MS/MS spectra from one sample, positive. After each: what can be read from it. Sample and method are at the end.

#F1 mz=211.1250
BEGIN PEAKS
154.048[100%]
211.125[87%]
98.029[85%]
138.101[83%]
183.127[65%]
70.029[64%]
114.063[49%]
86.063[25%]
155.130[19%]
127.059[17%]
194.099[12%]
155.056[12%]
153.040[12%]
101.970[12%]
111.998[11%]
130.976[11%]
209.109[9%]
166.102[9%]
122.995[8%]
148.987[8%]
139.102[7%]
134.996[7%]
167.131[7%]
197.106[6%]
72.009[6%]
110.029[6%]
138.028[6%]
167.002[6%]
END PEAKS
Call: Neutral losses: NH3 to 194.099. tR 4.5 min.

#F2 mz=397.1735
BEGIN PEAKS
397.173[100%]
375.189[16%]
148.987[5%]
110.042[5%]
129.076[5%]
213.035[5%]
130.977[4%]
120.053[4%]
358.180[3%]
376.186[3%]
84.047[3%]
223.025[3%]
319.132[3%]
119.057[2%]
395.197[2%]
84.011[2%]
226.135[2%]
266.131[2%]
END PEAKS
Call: Tentative composition C20H26N2NaO5+. A better scan would help confirm this. tR 4.6 min.

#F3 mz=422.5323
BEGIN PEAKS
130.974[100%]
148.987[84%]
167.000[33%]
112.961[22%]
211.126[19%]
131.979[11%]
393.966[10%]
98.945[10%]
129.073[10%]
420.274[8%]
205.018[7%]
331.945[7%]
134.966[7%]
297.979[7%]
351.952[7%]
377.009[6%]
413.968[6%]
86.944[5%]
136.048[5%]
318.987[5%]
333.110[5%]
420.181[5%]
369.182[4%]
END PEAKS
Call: Likely inorganic or metal-containing ion. tR 4.9 min.

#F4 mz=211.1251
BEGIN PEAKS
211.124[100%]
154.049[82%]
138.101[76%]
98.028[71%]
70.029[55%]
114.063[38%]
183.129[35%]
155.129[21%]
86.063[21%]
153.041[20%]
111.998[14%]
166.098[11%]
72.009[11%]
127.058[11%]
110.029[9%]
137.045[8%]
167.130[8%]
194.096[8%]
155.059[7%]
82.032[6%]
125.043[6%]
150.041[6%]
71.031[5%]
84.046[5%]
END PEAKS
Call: Neutral losses: CO to 183.129. tR 5.2 min.

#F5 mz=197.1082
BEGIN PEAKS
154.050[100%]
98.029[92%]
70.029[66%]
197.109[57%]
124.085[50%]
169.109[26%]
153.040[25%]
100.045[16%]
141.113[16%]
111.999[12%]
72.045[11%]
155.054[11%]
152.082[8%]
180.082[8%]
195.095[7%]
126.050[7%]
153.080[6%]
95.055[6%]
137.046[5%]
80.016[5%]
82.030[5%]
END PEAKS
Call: Not annotated. tR 5.2 min.

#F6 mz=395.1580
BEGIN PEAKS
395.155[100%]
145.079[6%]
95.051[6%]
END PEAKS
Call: Tentative composition C20H24N2NaO5+. A better scan would help confirm this. tR 5.7 min.

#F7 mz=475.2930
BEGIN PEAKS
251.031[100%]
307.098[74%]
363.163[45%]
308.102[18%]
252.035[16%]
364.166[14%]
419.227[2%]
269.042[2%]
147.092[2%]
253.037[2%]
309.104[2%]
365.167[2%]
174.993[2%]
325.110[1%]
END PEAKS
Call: Tentative composition C26H35N8O+. This ion alone may not settle the call. Some main peaks are unassigned, so the spectrum may be mixed. tR 5.7 min.

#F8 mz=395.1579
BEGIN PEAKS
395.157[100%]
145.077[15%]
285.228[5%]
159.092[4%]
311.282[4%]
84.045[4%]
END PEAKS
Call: Tentative composition C20H24N2NaO5+. A better scan would help confirm this. tR 5.7 min.

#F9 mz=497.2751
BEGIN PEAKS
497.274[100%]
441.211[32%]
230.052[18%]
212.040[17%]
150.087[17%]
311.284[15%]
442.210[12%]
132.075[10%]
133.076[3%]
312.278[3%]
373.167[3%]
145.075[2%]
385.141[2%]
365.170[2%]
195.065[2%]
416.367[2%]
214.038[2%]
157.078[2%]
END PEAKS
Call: Neutral losses: C4H8 to 441.211. Tentative composition C26H34N8NaO+. A better scan would help confirm this. tR 5.7 min.

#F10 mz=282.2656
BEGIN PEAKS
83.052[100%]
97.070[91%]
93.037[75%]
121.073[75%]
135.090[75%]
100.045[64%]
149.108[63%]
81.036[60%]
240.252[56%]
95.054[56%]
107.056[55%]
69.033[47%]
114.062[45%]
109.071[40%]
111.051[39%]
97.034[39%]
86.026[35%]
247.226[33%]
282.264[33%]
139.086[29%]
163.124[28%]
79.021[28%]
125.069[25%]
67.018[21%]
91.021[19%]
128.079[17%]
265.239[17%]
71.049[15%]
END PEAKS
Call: Neutral losses: NH3 to 265.239. By mass alone: 71.049 C4H7O+, 69.033 C4H5O+, 67.018 C4H3O+. tR 5.9 min.

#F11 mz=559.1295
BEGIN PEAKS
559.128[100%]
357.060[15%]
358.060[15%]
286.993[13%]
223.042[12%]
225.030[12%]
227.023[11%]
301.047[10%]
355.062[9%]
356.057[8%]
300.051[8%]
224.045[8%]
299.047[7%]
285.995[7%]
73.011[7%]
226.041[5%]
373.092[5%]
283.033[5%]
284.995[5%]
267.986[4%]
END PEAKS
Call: Tentative composition C26H25ClN6NaO3S+. A better scan would help confirm this. tR 6.2 min.
Candidates for C26H25ClN6O3S [M+Na]+, with the chance of each: N#CCCN(C1CCCC1)S(=O)(=O)c1ccc(Nc2ncc3c(n2)-c2ccc(Cl)cc2NC(=O)C3)cc1 8%; [C-]#[N+]CCN(C1CCCC1)S(=O)(=O)c1ccc(Nc2ncc3c(n2)-c2ccc(Cl)cc2NC(=O)C3)cc1 3%; something else 89%

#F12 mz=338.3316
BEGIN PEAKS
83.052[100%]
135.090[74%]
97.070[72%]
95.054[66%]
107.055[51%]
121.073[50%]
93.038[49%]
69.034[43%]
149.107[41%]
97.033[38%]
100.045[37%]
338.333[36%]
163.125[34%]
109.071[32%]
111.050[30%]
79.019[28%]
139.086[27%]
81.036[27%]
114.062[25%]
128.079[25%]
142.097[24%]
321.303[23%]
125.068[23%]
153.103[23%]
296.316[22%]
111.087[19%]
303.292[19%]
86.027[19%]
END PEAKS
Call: Neutral losses: NH3 to 321.303. By mass alone: 69.034 C4H5O+. tR 6.8 min.

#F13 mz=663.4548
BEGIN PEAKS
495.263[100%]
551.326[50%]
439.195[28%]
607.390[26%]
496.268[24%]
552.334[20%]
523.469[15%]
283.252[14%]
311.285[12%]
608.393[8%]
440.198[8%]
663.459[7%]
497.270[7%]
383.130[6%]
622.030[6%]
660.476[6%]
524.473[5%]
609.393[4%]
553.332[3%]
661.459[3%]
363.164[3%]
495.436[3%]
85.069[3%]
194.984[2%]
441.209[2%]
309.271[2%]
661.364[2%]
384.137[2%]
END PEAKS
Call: Neutral losses: C4H8 to 607.390. Ion formula C42H64O4P+; adduct and structure open. A better scan would help confirm this. tR 7.1 min.

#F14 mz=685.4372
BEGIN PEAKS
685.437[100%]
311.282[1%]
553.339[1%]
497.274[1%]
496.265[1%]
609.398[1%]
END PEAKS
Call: Tentative composition C37H67O7P2+. A better scan would help confirm this. tR 7.3 min.

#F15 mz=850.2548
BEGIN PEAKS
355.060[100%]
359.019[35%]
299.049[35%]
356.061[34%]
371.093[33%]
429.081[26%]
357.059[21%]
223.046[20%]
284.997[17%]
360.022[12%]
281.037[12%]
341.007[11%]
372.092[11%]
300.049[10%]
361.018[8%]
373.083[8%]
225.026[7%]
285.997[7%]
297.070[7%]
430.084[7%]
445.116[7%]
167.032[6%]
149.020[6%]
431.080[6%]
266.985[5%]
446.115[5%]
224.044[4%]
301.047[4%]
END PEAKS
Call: Tentative composition C42H44NO18+. This ion alone may not settle the call. tR 7.6 min.

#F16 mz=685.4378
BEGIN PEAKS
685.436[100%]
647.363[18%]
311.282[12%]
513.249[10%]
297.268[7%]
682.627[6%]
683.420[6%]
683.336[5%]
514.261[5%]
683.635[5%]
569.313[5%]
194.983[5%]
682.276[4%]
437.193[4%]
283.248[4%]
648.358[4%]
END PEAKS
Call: Ion formula C42H63NaO4P+; adduct and structure open. This ion alone may not settle the call. tR 7.8 min.

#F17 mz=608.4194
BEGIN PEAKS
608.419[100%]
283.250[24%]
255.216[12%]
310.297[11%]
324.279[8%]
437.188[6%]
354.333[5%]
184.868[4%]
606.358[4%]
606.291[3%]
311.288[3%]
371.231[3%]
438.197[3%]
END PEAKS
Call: Tentative composition C31H64NO6P2+. A better scan would help confirm this. tR 7.9 min.

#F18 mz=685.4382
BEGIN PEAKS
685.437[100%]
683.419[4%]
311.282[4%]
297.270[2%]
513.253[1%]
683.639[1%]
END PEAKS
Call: Tentative composition C42H63NaO4P+. This ion alone may not settle the call. tR 8.2 min.

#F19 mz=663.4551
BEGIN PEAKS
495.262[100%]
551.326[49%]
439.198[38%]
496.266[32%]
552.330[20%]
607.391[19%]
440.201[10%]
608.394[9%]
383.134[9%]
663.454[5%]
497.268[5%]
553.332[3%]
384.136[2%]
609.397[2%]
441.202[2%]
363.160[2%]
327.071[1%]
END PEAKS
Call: Neutral losses: C4H8 to 607.391. Ion formula C42H64O4P+; adduct and structure open. A better scan would help confirm this. tR 8.4 min.

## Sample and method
Species named by the depositors: Skin microbe isolates
Acquired on: impact HD
Setting: human skin isolate
Medium: TSB
Extract: SPE HLB, 100% MeOH elution
Material: culture extract of skin isolate
Title: Human Skin Microbiome Isolates
Accession: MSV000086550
